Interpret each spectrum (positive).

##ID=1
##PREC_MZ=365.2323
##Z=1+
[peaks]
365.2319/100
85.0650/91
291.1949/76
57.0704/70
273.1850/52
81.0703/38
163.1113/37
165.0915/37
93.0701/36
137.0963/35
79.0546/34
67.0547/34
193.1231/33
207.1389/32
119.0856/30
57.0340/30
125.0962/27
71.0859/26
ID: Ion formula C21H33O5+; adduct and structure open. This scan alone may not settle the call. Retention time: 311 s.
Peak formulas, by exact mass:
- 365.2319 precursor
- 291.1949 C18H27O3+ loss of C3H6O2
- 273.1850 C18H25O2+ loss of C3H8O3
- 207.1389 C13H19O2+
- 193.1231 C12H17O2+
- 165.0915 C10H13O2+
- 163.1113 C11H15O+
- 137.0963 C9H13O+
- 125.0962 C8H13O+
- 119.0856 C9H11+
- 93.0701 C7H9+
- 85.0650 C5H9O+
- 81.0703 C6H9+
- 79.0546 C6H7+
- 71.0859 C5H11+
- 67.0547 C5H7+
- 57.0704 C4H9+
- 57.0340 C3H5O+

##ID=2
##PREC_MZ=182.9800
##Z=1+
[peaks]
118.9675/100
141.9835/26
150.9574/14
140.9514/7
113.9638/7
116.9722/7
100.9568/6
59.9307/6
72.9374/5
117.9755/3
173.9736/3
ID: Likely inorganic or metal-containing ion. Retention time: 305 s.

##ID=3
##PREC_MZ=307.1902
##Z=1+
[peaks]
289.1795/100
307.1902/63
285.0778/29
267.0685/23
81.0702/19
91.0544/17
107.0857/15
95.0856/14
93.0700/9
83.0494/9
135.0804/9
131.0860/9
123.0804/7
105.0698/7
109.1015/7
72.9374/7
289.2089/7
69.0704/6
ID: Likely the lipid FA 18:5;O2 (C18H26O4, [M+H]+). Retention time: 314 s.
Peak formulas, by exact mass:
- 307.1902 precursor
- 289.1795 C18H25O3+ loss of H2O
- 135.0804 C9H11O+
- 131.0860 C10H11+
- 123.0804 C8H11O+
- 109.1015 C8H13+
- 107.0857 C8H11+
- 105.0698 C8H9+
- 95.0856 C7H11+
- 93.0700 C7H9+
- 91.0544 C7H7+
- 83.0494 C5H7O+
- 81.0702 C6H9+
- 69.0704 C5H9+

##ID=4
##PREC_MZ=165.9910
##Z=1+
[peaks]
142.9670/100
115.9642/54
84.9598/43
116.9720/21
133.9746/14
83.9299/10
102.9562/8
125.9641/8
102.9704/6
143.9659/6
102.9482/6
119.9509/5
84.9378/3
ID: Likely inorganic or metal-containing ion. Retention time: 315 s.

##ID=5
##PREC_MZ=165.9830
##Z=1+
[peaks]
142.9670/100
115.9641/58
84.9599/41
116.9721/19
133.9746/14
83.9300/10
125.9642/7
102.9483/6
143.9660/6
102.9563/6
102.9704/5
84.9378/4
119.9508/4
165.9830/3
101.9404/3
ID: Likely inorganic or metal-containing ion. Retention time: 314 s.

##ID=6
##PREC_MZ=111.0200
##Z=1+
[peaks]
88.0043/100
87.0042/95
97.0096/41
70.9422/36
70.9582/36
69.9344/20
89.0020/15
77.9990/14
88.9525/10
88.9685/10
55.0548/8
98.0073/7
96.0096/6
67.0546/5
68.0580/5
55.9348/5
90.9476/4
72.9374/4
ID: Formula: undetermined. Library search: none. Retention time: 306 s.

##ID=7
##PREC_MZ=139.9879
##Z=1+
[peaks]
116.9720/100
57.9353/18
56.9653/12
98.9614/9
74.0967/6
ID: Likely inorganic or metal-containing ion. Retention time: 311 s.

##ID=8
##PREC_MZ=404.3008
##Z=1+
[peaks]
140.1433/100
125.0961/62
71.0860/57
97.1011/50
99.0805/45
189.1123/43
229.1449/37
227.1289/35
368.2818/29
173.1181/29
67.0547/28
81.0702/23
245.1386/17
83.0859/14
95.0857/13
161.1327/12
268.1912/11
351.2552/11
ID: Best ion formula, uncertain: C21H42NO6+. Retention time: 308 s.
Peak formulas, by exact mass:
- 245.1386 C12H21O5+
- 189.1123 C9H17O4+
- 173.1181 C9H17O3+
- 161.1327 C12H17+
- 140.1433 C9H18N+
- 125.0961 C8H13O+
- 99.0805 C6H11O+
- 97.1011 C7H13+
- 95.0857 C7H11+
- 83.0859 C6H11+
- 81.0702 C6H9+
- 71.0860 C5H11+
- 67.0547 C5H7+

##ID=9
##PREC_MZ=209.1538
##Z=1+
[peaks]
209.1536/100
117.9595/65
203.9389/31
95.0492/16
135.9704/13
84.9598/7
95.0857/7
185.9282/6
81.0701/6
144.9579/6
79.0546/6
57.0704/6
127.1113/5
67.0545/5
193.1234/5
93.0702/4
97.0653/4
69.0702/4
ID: Ion formula C13H21O2+; adduct and structure open. This scan alone may not settle the call. Retention time: 307 s.

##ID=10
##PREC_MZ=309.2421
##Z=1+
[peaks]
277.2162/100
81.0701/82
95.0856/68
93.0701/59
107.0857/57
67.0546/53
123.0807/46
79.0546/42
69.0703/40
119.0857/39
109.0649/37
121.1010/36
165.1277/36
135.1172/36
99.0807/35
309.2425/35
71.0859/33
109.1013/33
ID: Likely the lipid FA 18:3;O methyl ester (C19H32O3, [M+H]+). Retention time: 305 s.
Peak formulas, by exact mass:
- 309.2425 precursor
- 277.2162 C18H29O2+ loss of CH4O
- 165.1277 C11H17O+
- 135.1172 C10H15+
- 123.0807 C8H11O+
- 121.1010 C9H13+
- 119.0857 C9H11+
- 109.1013 C8H13+
- 109.0649 C7H9O+
- 107.0857 C8H11+
- 99.0807 C6H11O+
- 95.0856 C7H11+
- 93.0701 C7H9+
- 81.0701 C6H9+
- 79.0546 C6H7+
- 71.0859 C5H11+
- 69.0703 C5H9+
- 67.0546 C5H7+

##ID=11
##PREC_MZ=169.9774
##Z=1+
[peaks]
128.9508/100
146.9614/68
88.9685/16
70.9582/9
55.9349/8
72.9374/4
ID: Likely inorganic or metal-containing ion. Retention time: 312 s.

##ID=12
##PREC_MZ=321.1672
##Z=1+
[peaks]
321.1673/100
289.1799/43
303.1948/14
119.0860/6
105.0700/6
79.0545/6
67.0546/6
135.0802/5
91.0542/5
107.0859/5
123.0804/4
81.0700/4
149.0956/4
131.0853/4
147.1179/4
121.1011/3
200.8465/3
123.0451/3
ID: Best ion formula, uncertain: C16H26NaO5+. This ion alone may not settle the call. Retention time: 312 s.

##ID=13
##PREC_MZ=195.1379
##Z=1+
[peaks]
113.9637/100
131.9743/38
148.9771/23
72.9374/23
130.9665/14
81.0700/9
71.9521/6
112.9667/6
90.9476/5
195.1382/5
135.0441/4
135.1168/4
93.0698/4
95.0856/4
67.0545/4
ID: Ion C12H19O2+, likely [M+H]+ of C12H18O2; structure open. Much of the strong signal is not assigned to this ion. Retention time: 304 s.

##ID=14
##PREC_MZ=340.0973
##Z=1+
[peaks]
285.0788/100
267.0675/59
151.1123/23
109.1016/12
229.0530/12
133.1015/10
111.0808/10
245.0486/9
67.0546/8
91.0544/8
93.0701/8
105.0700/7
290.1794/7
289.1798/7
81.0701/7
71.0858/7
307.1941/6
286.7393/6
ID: Small ions: 133.1015 C10H13+, 111.0808 C7H11O+, 109.1016 C8H13+, 105.0700 C8H9+, 93.0701 C7H9+, 91.0544 C7H7+, 81.0701 C6H9+, 71.0858 C5H11+, 67.0546 C5H7+. Ranked ion formulas (unconfirmed): C22H14NO3+ (score 0.66, explains 68%). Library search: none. Retention time: 317 s.

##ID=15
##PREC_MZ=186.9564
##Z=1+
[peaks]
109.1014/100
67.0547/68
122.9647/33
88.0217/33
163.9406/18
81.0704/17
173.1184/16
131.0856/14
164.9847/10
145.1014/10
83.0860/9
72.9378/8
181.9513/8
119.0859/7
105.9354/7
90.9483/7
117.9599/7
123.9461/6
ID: Likely inorganic or metal-containing ion. This scan alone may not settle the call. Retention time: 309 s.

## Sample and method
Organism or sample type: Mus musculus
MS platform: Q Exactive
Sex: female
Method: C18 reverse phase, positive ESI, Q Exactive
Material: ovary
Extract: methanol-water (1:1)
Project: ABX 3D Mouse Plates 17-21
Tags: Antibiotics, mouse models
Accession: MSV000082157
